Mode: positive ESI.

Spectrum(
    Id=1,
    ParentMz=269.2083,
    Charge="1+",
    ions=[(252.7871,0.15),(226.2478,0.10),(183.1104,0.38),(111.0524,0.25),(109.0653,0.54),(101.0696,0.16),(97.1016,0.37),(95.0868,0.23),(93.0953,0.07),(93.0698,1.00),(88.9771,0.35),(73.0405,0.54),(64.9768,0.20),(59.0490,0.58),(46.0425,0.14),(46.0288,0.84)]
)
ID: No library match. No confident formula. Fragments with one fitting formula: 59.0490 C3H7O+.

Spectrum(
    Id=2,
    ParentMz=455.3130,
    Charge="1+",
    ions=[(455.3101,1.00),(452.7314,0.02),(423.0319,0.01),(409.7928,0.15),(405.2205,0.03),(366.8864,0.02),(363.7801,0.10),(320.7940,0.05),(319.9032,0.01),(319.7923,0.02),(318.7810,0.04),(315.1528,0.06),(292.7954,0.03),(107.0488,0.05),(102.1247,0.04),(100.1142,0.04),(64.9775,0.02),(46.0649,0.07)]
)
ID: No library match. No confident formula. Fragments with one fitting formula: 107.0488 C7H7O+, 46.0649 C2H8N+.

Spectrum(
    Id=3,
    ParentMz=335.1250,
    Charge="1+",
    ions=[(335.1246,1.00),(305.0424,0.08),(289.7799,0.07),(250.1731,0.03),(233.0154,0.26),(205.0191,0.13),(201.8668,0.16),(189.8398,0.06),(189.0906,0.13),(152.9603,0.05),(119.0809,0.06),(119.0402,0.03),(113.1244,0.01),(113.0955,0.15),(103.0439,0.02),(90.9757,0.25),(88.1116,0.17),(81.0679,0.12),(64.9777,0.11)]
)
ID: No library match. No confident formula. Fragments with one fitting formula: 119.0809 C4H11N2O2+, 88.1116 C5H14N+.

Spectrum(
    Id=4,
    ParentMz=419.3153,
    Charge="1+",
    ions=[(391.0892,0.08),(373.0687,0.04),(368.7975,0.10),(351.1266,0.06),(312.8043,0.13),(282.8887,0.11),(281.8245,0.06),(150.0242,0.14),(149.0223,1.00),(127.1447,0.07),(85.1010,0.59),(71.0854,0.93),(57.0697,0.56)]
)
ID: Ion formula probably C26H43O4+. The call may need more than this one scan. (p = 0.75).
Annotated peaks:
- 149.0223 C8H5O3+
- 85.1010 C6H13+
- 71.0854 C5H11+
- 57.0697 C4H9+

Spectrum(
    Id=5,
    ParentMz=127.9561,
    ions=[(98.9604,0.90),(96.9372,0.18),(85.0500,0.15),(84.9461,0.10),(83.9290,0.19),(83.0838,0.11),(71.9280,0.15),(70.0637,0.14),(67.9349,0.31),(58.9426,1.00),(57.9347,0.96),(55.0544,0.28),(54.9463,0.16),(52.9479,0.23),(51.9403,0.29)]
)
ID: Likely inorganic or metal-containing ion. (p = 0.80).

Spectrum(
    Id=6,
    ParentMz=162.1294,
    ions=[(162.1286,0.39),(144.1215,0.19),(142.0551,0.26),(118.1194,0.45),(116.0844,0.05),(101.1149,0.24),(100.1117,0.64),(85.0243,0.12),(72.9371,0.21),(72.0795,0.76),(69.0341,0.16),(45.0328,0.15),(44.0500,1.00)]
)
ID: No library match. No confident formula. Fragments with one fitting formula: 100.1117 C6H14N+, 44.0500 C2H6N+.

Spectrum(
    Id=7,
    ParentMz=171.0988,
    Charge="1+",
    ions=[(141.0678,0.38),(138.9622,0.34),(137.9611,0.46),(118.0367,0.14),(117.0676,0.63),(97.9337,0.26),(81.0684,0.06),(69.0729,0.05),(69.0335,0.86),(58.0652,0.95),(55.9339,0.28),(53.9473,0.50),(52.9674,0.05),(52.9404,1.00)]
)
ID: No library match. No confident formula. Losses from the precursor: 3 H2O to 117.0676.

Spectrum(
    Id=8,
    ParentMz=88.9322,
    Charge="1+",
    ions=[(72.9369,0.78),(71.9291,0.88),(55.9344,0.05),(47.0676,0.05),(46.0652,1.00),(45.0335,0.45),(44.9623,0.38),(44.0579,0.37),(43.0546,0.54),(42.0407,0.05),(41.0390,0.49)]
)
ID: Reads as iron adduct ion (FeHO2+). (p = 0.97).

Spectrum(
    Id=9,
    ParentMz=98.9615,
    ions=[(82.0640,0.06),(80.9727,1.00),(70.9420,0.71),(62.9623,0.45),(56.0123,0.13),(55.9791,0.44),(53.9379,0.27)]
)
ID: Likely inorganic or metal-containing ion. (p = 0.80).

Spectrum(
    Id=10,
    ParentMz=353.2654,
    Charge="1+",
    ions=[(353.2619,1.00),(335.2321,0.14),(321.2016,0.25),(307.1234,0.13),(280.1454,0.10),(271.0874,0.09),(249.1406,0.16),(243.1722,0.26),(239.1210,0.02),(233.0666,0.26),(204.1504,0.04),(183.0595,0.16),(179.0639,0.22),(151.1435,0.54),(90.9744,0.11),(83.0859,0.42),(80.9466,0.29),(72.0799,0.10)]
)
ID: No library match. No confident formula. Fragments with one fitting formula: 83.0859 C6H11+, 72.0799 C4H10N+.

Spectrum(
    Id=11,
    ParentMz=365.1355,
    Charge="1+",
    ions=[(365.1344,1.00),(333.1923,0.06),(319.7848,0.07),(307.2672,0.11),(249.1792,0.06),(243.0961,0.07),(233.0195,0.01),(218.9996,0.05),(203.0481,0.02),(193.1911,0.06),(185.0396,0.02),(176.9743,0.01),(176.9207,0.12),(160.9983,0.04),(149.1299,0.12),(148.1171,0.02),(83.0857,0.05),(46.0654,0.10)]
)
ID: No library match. No confident formula. Fragments with one fitting formula: 83.0857 C6H11+, 46.0654 C2H8N+.

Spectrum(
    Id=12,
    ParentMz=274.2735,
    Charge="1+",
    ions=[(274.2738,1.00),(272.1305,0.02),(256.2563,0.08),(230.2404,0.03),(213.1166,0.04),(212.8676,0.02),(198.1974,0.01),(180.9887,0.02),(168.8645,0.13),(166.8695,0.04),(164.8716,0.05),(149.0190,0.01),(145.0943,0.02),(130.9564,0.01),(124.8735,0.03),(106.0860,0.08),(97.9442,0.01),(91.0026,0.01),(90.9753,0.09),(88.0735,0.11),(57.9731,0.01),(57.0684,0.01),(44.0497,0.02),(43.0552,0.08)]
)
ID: Ion formula probably C16H36NO2+.

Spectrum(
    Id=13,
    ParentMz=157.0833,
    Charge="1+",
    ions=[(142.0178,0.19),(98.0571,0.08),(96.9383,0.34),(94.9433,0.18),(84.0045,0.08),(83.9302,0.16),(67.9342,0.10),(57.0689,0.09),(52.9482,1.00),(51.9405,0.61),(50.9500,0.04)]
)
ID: Likely inorganic or metal-containing ion. (p = 0.80).

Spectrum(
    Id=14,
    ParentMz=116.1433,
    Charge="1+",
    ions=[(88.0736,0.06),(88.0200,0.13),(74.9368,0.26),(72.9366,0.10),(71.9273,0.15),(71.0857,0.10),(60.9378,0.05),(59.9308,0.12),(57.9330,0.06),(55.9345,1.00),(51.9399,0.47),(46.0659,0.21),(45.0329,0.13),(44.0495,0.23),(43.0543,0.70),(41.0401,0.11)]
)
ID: Ion C7H18N+, likely [M+H]+ of C7H17N; structure open. Much of the strong signal is not assigned to this ion.

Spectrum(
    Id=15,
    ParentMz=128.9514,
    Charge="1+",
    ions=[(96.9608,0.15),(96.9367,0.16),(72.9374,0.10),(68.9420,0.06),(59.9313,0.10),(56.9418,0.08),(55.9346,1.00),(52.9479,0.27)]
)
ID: Likely inorganic or metal-containing ion. (p = 0.80).

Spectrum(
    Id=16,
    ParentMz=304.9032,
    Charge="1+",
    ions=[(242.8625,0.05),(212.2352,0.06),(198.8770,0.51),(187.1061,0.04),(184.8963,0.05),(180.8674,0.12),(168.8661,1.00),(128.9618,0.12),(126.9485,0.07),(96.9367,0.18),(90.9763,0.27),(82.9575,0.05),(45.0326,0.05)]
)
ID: Likely inorganic or metal-containing ion. (p = 0.80).

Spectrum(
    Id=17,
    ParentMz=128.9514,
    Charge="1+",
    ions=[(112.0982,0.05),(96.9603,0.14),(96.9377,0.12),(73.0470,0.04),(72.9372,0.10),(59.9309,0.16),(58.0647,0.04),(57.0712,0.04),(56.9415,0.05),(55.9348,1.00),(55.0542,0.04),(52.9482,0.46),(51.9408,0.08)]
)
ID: Likely inorganic or metal-containing ion. (p = 0.80).

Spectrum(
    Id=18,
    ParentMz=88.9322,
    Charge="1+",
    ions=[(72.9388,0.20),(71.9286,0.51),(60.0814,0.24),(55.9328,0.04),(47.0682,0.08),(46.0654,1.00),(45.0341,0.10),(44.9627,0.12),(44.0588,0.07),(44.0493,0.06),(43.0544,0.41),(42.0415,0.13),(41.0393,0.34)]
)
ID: Reads as iron adduct ion (FeHO2+). (p = 0.97).

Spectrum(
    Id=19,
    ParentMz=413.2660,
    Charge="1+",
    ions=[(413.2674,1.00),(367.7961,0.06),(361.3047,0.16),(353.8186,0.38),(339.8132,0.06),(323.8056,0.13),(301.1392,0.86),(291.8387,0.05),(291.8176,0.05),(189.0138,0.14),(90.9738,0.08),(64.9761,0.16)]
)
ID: [M+Na]+ of C24H38O4; a weak lead is Diisooctyl phthalate, CC(C)CCCCCOC(=O)c1ccccc1C(=O)OCCCCCC(C)C or something close to it.

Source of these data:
Organism or sample type: Homo sapiens
Mass spectrometer: 6545 Q-TOF LC/MS
Title: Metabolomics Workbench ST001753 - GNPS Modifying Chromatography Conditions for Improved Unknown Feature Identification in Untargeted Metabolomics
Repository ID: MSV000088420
